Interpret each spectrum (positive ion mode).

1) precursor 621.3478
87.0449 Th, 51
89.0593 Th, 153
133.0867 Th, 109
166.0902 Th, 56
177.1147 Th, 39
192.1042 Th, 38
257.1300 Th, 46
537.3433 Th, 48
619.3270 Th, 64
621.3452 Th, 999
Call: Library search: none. No confident formula. By mass alone: 89.0593 C4H9O2+, 87.0449 C4H7O2+. Often a marker: 89.0593 (polyethylene glycol unit); isomers are possible. It comes off at 3.1 min.

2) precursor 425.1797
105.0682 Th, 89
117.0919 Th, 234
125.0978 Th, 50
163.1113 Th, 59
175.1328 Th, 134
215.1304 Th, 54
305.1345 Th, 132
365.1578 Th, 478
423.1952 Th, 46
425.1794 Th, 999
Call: Tentative composition C19H30NaO9+. A better scan would help confirm this. Estimated probability 0.71. It comes off at 3.0 min.
Peak formulas, by exact mass: 163.1113: C11H15O+; 175.1328: C9H19O3+; 305.1345: C15H22NaO5+ loss of C4H8O4; 425.1794: precursor

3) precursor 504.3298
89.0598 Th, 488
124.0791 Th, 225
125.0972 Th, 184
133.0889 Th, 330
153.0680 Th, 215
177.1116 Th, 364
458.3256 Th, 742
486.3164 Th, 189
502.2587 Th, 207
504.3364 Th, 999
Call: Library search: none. Formula candidates: C27H47NNaO6+, score 0.09. Losses from the precursor: CH2O2 to 458.3256. By mass alone: 89.0598 C4H9O2+. Often a marker: 89.0598 (polyethylene glycol unit); isomers are possible. It comes off at 3.1 min.

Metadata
Sample origin: Homo sapiens
MS platform: maXis
Sample: method: maXis QTOF LC-MS; treatment: diet with fewer than 10 types of plants
Dataset: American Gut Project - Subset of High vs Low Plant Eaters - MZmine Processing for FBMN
